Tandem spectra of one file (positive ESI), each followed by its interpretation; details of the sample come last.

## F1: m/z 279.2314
67.0546, 247 <C5H7+>; 81.0706, 894 <C6H9+>; 93.0704, 146 <C7H9+>; 95.0854, 999 <C7H11+>; 109.1008, 585 <C8H13+>; 119.0856, 127 <C9H11+>; 123.1165, 273 <C9H15+>; 131.0849, 141 <C10H11+>
133.1025, 133; 135.1156, 165 <C10H15+>
Assignment: Likely the lipid FA 18:3 (C18H30O2, [M+H]+). Confidence 0.82. RT = 457 s

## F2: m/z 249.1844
105.0694, 50 <C8H9+>; 117.0691, 95 <C9H9+>; 124.0872, 29; 131.0004, 34; 133.0638, 462 <C9H9O+>; 133.1013, 40; 149.0144, 45; 150.0675, 85
161.0955, 999 <C11H13O+ (loss of C5H12O)>; 162.0990, 120
Assignment: Likely formula C16H24O2 ([M+H]+, ion C16H25O2+). Confidence 0.87. RT = 387 s

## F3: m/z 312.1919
70.0655, 483 <C4H8N+>; 116.0701, 290 <C5H10NO2+>; 120.0797, 147 <C8H10N+>; 132.0806, 82 <C9H10N+>; 145.0727, 127; 149.0598, 78 <C9H9O2+>; 169.1328, 999 <C9H17N2O+>; 213.1221, 190 <C10H17N2O3+ (loss of C5H9NO)>
248.1285, 242 <C14H18NO3+ (loss of CH8N2O)>; 276.1228, 98
Assignment: [M+H]+ of C15H25N3O4; probably Val-pro-pro, CC(C)C(N)C(=O)N1CCCC1C(=O)N1CCCC1C(=O)O or a near isomer. Confidence 0.80. RT = 58 s.
Candidates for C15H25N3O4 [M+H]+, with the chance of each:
- Val-pro-pro, CC(C)C(N)C(=O)N1CCCC1C(=O)N1CCCC1C(=O)O, p=47%
- Pro-Val-Pro, CC(C)C(NC(=O)C1CCCN1)C(=O)N1CCCC1C(=O)O, p=17%
- not listed, p=36%

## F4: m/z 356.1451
70.0658, 393 <C4H8N+>; 84.0442, 277 <C4H6NO+>; 130.0492, 129 <C5H8NO3+>; 147.0757, 76 <C5H11N2O3+>; 148.0597, 96 <C5H10NO4+>; 181.0969, 999 <C9H13N2O2+>; 209.0917, 320 <C10H13N2O3+>; 227.1026, 82 <C10H15N2O4+>
244.1292, 90 <C10H18N3O4+>; 245.1127, 85 <C10H17N2O5+>
Assignment: Likely formula C15H21N3O7 ([M+H]+, ion C15H22N3O7+). Confidence 0.88. RT = 36 s.
Candidates, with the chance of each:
- O=C(O)CCC(NC(=O)C1CCCN1C(=O)C1CCC(=O)N1)C(=O)O as [M+H]+ (in silico), p=18%
- Glu-Pro-Glu, NC(CCC(=O)O)C(=O)N1CCCC1C(=O)NC(CCC(=O)O)C(=O)O as [M+H-H2O]+, p=4%
- not listed, p=78%

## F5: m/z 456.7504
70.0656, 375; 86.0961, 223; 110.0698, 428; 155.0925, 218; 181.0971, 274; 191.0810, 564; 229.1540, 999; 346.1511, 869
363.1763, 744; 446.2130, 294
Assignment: Fragments with one fitting formula: 155.0925 C6H11N4O+, 86.0961 C5H12N+, 70.0656 C4H8N+. Often a marker: 86.0961 (leucine or isoleucine immonium), 70.0656 (proline immonium); isomers are possible. No confident formula. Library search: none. RT = 213 s

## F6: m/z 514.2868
70.0657, 97 <C4H8N+>; 159.0755, 135 <C6H11N2O3+>; 169.1328, 135 <C9H17N2O+>; 170.1362, 61; 187.0704, 138 <C7H11N2O4+>; 197.1279, 148 <C10H17N2O2+>; 198.1310, 104; 229.1539, 999 <C11H21N2O3+>
230.1571, 141; 297.1986, 76
Assignment: Likely formula C23H39N5O8 ([M+H]+, ion C23H40N5O8+). This scan alone may not settle the call. Confidence 0.89. RT = 188 s

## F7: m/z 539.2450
116.0704, 155 <C5H10NO2+>; 150.0911, 160 <C9H12NO+>; 215.1383, 202 <C10H19N2O3+>; 216.1234, 332 <C10H18NO4+>; 293.1489, 999 <C15H21N2O4+>; 294.1523, 226; 341.1707, 344 <C16H25N2O6+>; 359.1815, 286 <C16H27N2O7+>
378.1760, 153 <C16H28NO9+>; 503.2242, 238 <C22H35N2O11+ (loss of 2 H2O)>
Assignment: Likely formula C22H38N2O13 ([M+H]+, ion C22H39N2O13+). Confidence 0.89. RT = 41 s

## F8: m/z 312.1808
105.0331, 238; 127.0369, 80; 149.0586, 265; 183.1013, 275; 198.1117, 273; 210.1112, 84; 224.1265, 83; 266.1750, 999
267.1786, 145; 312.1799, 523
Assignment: Precursor loses CH2O2 to 266.1750. Candidate ion formulas, none certain: C16H26NO5+ (58% of fragment height). Top candidate: [M+H]+ of C16H25NO5. Under C16H26NO5+: assigned ions: 266.1750 C15H24NO3+, 210.1112 C11H16NO3+, 198.1117 C10H16NO3+, 183.1013 C10H15O3+, 149.0586 C9H9O2+, 105.0331 C7H5O+. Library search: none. RT = 291 s

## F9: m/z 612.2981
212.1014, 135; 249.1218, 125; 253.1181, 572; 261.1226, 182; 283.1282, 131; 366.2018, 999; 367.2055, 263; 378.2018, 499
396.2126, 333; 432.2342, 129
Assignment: Precursor loses C6H12O6 to 432.2342. No confident formula. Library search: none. RT = 152 s

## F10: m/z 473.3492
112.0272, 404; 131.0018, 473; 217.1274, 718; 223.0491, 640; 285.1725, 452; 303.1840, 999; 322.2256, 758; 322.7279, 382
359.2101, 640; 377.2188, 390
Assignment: No confident formula. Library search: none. RT = 430 s

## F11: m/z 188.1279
70.0664, 66; 82.0664, 175; 84.0439, 38; 84.0809, 47 <C5H10N+>; 86.0603, 340 <C4H8NO+>; 100.0757, 484 <C5H10NO+ (loss of C4H8O2)>; 122.0951, 33; 124.1103, 85
142.1230, 999 <C8H16NO+ (loss of CH2O2)>; 143.1237, 82
Assignment: [M+H]+ of C9H17NO3; probably 4-methyl-2-(2-oxopropylamino)pentanoic acid, CC(=O)CNC(CC(C)C)C(=O)O or a near isomer. Confidence 0.73. RT = 27 s.
Candidates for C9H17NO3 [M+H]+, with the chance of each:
- 4-methyl-2-(2-oxopropylamino)pentanoic acid, CC(=O)CNC(CC(C)C)C(=O)O, p=73%
- CC(C)CC(NC(C)C=O)C(=O)O, p=6%
- not listed, p=21%

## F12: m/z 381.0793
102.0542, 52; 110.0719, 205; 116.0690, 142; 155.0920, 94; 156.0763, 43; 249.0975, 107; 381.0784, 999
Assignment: Fragments with one fitting formula: 156.0763 C6H10N3O2+, 155.0920 C6H11N4O+, 102.0542 C4H8NO2+. Candidate ion formulas, none certain: C14H17N6O3S2+ (100% of fragment height). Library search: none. RT = 16 s

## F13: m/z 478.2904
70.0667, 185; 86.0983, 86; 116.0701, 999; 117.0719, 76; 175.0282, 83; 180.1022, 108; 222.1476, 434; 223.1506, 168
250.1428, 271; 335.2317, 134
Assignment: Fragments with one fitting formula: 116.0701 C5H10NO2+. No confident formula. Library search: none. RT = 358 s

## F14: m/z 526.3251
70.0657, 238 <C4H8N+>; 116.0710, 209 <C5H10NO2+>; 173.1272, 451 <C8H17N2O2+>; 183.1482, 999 <C10H19N2O+>; 184.1524, 159; 201.1219, 272; 211.1432, 824 <C11H19N2O2+>; 229.1533, 342 <C11H21N2O3+>
298.1755, 298 <C14H24N3O4+>; 326.2097, 192
Assignment: Likely formula C25H43N5O7 ([M+H]+, ion C25H44N5O7+). This scan alone may not settle the call. Confidence 0.71. RT = 212 s

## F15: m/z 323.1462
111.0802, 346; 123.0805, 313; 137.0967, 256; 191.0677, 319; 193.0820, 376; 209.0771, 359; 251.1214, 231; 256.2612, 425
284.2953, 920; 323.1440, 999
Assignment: Best ion formula, uncertain: C15H24NaO6+. The call may need more than this one scan. RT = 548 s

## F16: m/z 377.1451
70.0654, 106 <C4H8N+>; 86.0953, 117 <C5H12N+>; 120.0808, 294 <C8H10N+>; 172.0860, 206 <C10H10N3+>; 198.0630, 106 <C8H10N2O4+•>; 200.0800, 87; 216.0780, 99; 243.0872, 999 <C12H11N4O2+ from *n1c2nc(=O)[nH]c(=O)c-2nc2cc(C)c(C)cc21>
244.0880, 230; 377.1427, 227 <C17H21N4O6+ (precursor)>
Assignment: Likely Riboflavin, Cc1cc2nc3c(=O)[nH]c(=O)nc-3n(CC(O)C(O)C(O)CO)c2cc1C (C17H20N4O6, [M+H]+). Class: Pteridines and derivatives. Confidence 0.84. RT = 172 s.
Candidates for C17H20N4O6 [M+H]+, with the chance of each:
- Riboflavin, Cc1cc2nc3c(=O)[nH]c(=O)nc-3n(CC(O)C(O)C(O)CO)c2cc1C, p=84%
- not listed, p=16%

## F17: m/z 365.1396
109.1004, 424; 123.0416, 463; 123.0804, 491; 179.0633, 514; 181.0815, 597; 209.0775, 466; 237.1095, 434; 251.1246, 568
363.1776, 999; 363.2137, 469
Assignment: Fragments with one fitting formula: 123.0804 C8H11O+, 109.1004 C8H13+. No confident formula. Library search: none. RT = 601 s

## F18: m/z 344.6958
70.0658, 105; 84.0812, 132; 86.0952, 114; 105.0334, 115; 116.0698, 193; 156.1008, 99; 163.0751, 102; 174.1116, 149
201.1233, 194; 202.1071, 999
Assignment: Fragments with one fitting formula: 116.0698 C5H10NO2+, 84.0812 C5H10N+. No confident formula. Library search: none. RT = 140 s

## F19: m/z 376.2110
103.0560, 55; 105.0690, 49 <C8H9+>; 120.0800, 999 <C8H10N+>; 121.0840, 63; 131.0481, 49 <C9H7O+>; 133.1025, 54; 147.1156, 101 <C11H15+>; 149.0587, 66 <C9H9O2+>
166.0854, 170 <C9H12NO2+>; 312.1975, 48
Assignment: Best ion formula, uncertain: C21H30NO5+. The call may need more than this one scan. Confidence 0.60. RT = 331 s.
Candidates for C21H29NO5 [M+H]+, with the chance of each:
- CCC1C2C(CCCN3C(C4CCC(=O)O4)CCC23)OC12C=C(C)C(=O)O2, p=15%
- not listed, p=85%

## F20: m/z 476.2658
123.0412, 134; 123.0803, 73 <C8H11O+>; 165.9779, 93 <C7H4NS2+>; 181.0832, 94; 194.0084, 400 <C9H8NS2+>; 195.0111, 70; 212.0189, 254 <C9H10NOS2+>; 255.1178, 75
309.2781, 999 <C20H37O2+>; 310.2822, 294
Assignment: Likely formula C27H41NO2S2 ([M+H]+, ion C27H42NO2S2+). Confidence 0.89. RT = 614 s.
Candidates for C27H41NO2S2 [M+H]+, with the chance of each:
- CCCCCCCCC=CCCCCCCCC(=O)OCCSc1nc2ccccc2s1 (in silico), p=22%
- not listed, p=78%

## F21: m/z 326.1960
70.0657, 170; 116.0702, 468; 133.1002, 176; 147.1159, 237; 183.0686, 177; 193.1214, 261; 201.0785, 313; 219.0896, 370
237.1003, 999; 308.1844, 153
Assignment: Likely formula C17H27NO5 ([M+H]+, ion C17H28NO5+). RT = 307 s

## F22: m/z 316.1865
70.0670, 85; 72.0821, 183; 86.0968, 267 <C5H12N+>; 105.0333, 480 <C7H5O+>; 116.0698, 304 <C5H10NO2+>; 128.1050, 215; 149.0589, 721 <C9H9O2+>; 150.0638, 129
171.1489, 74 <C9H19N2O+>; 173.1274, 999 <C8H17N2O2+>
Assignment: Tentatively Leu-Ser-Pro, CC(C)CC(N)C(=O)NC(CO)C(=O)N1CCCC1C(=O)O or a related isomer (C14H25N3O5, [M+H]+). Confidence 0.51. RT = 127 s.
Candidates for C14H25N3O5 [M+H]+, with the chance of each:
- Ser-Ile-Pro, CCC(C)C(NC(=O)C(N)CO)C(=O)N1CCCC1C(=O)O, p=10%
- Ser-Leu-Pro, CC(C)CC(NC(=O)C(N)CO)C(=O)N1CCCC1C(=O)O, p=7%
- Leu-Ser-Pro, CC(C)CC(N)C(=O)NC(CO)C(=O)N1CCCC1C(=O)O, p=5%
- not listed, p=78%

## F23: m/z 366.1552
123.0784, 22; 165.9782, 70 <C7H4NS2+>; 167.9936, 58 <C7H6NS2+>; 194.0085, 322 <C9H8NS2+>; 195.0104, 29; 199.1688, 999 <C12H23O2+>; 200.1720, 122; 209.0768, 38
212.0205, 95; 237.1092, 22
Assignment: Likely formula C19H27NO2S2 ([M+H]+, ion C19H28NO2S2+). Confidence 0.81. RT = 517 s.
Candidates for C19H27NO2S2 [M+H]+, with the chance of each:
- CCCCCCCCCC(=O)OCCSc1nc2ccccc2s1 (in silico), p=22%
- not listed, p=78%

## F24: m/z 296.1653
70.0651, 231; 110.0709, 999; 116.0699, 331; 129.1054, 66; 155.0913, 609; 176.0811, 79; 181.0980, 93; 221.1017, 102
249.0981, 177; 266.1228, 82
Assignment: Fragments with one fitting formula: 116.0699 C5H10NO2+, 70.0651 C4H8N+. Often a marker: 70.0651 (proline immonium); isomers are possible. No confident formula. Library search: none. RT = 140 s

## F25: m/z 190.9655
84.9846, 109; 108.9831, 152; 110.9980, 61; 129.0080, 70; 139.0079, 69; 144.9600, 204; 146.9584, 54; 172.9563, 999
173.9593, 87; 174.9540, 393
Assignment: Likely formula C7H4Cl2O2 ([M+H]+, ion C7H5Cl2O2+). RT = 266 s

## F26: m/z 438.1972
116.0702, 999 <C5H10NO2+>; 132.1026, 138; 147.0770, 142; 161.0679, 134; 210.1116, 188 <C11H16NO3+>; 215.1383, 754; 230.1380, 469 <C11H20NO4+>; 244.1284, 301
258.1327, 460 <C12H20NO5+>; 276.1434, 510 <C12H22NO6+>
Assignment: Best ion formula, uncertain: C18H32NO11+. This scan alone may not settle the call. Confidence 0.86. RT = 25 s.
Candidates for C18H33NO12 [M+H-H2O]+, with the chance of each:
- CC(C)CC(NCC1(O)OC(CO)C(OC2OC(CO)C(O)C(O)C2O)C1O)C(=O)O, p=8%
- CC(C)CC(NCC1(O)OCC(O)C(OC2OC(CO)C(O)C(O)C2O)C1O)C(=O)O, p=3%
- not listed, p=89%

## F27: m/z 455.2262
121.0618, 341 <C6H10NaO+>; 123.0417, 999 <C5H8NaO2+>; 137.0574, 335 <C6H10NaO2+>; 165.0510, 292 <C7H10NaO3+>; 181.0826, 255 <C8H14NaO3+>; 183.0618, 366 <C7H12NaO4+>; 197.0774, 285 <C8H14NaO4+>; 209.0781, 508 <C9H14NaO4+>
237.1110, 243 <C13H17O4+>; 267.1220, 243 <C14H19O5+>
Assignment: Likely formula C21H36O9 ([M+Na]+, ion C21H36NaO9+). Confidence 0.81. RT = 713 s

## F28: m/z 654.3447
184.1078, 179 <C8H14N3O2+>; 212.1022, 825 <C9H14N3O3+>; 213.1213, 215 <C8H15N5O2+•>; 215.1381, 999 <C10H19N2O3+>; 244.1277, 184 <C10H18N3O4+>; 314.1715, 460; 426.2333, 415; 427.2382, 190
556.2729, 776; 595.3224, 347 <C28H45N5O9+•>
Assignment: Best ion formula, uncertain: C29H48N7O10+. Confidence 0.59. RT = 188 s

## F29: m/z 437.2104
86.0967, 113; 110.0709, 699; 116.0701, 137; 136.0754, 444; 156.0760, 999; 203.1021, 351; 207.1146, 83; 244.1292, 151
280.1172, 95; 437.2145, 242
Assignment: Fragments with one fitting formula: 156.0760 C6H10N3O2+, 136.0754 C8H10NO+, 116.0701 C5H10NO2+, 110.0709 C5H8N3+, 86.0967 C5H12N+. Often a marker: 136.0754 (tyrosine immonium), 110.0709 (histidine immonium); isomers are possible. No confident formula. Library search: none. RT = 43 s

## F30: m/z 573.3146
112.0863, 80 <C5H10N3+>; 155.0819, 123 <C7H11N2O2+>; 157.1080, 70 <C6H13N4O+>; 169.1074, 160 <C7H13N4O+>; 197.1026, 129 <C8H13N4O2+>; 217.1328, 83 <C13H17N2O+>; 413.2285, 93 <C21H29N6O3+>; 476.2613, 113 <C22H34N7O5+ (loss of C5H7NO)>
556.2878, 158 <C27H38N7O6+ (loss of NH3)>; 573.3134, 999 <C27H41N8O6+ (precursor)>
Assignment: Tentatively NC(N)=NCCCC(N)C(=O)NCC(=O)N1CCCC1C(=O)NC(Cc1ccccc1)C(=O)N1CCCC1C(=O)O or a related isomer (C27H40N8O6, [M+H]+). Confidence 0.51. RT = 169 s.
Candidates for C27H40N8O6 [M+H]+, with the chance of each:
- NC(N)=NCCCC(N)C(=O)NCC(=O)N1CCCC1C(=O)NC(Cc1ccccc1)C(=O)N1CCCC1C(=O)O, p=13%
- not listed, p=87%

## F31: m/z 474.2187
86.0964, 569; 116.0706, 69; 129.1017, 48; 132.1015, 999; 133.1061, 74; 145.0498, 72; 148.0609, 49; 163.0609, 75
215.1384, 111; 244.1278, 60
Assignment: Fragments with one fitting formula: 132.1015 C6H14NO2+, 116.0706 C5H10NO2+, 86.0964 C5H12N+. Often a marker: 86.0964 (leucine or isoleucine immonium); isomers are possible. No confident formula. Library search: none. RT = 26 s

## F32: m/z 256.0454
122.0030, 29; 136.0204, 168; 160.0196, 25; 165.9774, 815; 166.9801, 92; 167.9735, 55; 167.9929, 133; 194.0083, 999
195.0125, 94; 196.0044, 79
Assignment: Candidate ion formulas, none certain: C10H10NO7+ (49% of fragment height); C11H14NO2S2+ (49% of fragment height). Top candidate: [M+H]+ of C10H9NO7. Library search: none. RT = 271 s

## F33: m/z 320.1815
86.0967, 419 <C5H12N+>; 87.0554, 29; 87.1000, 25; 102.0552, 24; 120.0669, 23; 120.0792, 36; 128.1065, 172 <C7H14NO+>; 143.1178, 21
173.1279, 999 <C8H17N2O2+>; 174.1308, 56
Assignment: Likely formula C13H25N3O6 ([M+H]+, ion C13H26N3O6+). Confidence 0.97. RT = 28 s.
Candidates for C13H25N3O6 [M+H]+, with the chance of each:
- Ser-Ile-Thr, CCC(C)C(NC(=O)C(N)CO)C(=O)NC(C(=O)O)C(C)O, p=30%
- Ser-Leu-Thr, CC(C)CC(NC(=O)C(N)CO)C(=O)NC(C(=O)O)C(C)O, p=7%
- not listed, p=63%

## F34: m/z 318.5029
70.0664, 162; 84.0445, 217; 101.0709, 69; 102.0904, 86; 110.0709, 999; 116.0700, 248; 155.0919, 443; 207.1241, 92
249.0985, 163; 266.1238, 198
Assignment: Fragments with one fitting formula: 116.0700 C5H10NO2+, 110.0709 C5H8N3+, 101.0709 C4H9N2O+, 84.0445 C4H6NO+. Often a marker: 110.0709 (histidine immonium), 84.0445 (glutamate or glutamine fragment); isomers are possible. No confident formula. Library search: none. RT = 145 s

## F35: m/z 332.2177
70.0660, 108; 84.9599, 82; 86.0966, 360 <C5H12N+>; 105.0333, 385 <C7H5O+>; 120.0796, 96 <C8H10N+>; 128.1068, 235 <C7H14NO+>; 149.0590, 999 <C9H9O2+>; 150.0635, 173
173.1276, 918 <C8H17N2O2+>; 303.1216, 158
Assignment: Tentatively Ser-Leu-Ile, CCC(C)C(NC(=O)C(CC(C)C)NC(=O)C(N)CO)C(=O)O or a related isomer (C15H29N3O5, [M+H]+). Confidence 0.50. RT = 178 s.
Candidates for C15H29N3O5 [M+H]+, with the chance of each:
- Ser-Leu-Leu, CC(C)CC(NC(=O)C(CC(C)C)NC(=O)C(N)CO)C(=O)O, p=15%
- Ser-Ile-Leu, CCC(C)C(NC(=O)C(N)CO)C(=O)NC(CC(C)C)C(=O)O, p=5%
- Ser-Leu-Ile, CCC(C)C(NC(=O)C(CC(C)C)NC(=O)C(N)CO)C(=O)O, p=4%
- Ser-Ile-Ile, CCC(C)C(NC(=O)C(NC(=O)C(N)CO)C(C)CC)C(=O)O, p=4%
- not listed, p=72%

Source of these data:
Species: Homo sapiens
Mass spectrometer: maXis
Study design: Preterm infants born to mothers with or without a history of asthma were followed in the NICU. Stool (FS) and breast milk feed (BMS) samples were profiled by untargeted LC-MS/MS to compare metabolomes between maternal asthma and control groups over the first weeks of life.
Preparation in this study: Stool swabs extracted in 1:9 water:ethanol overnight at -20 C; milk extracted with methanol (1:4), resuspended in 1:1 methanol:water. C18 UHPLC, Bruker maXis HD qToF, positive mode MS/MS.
Method: C18 RP-UHPLC, positive mode, Bruker maXis
Clinical group: preterm infant
Material: milk feed
Project: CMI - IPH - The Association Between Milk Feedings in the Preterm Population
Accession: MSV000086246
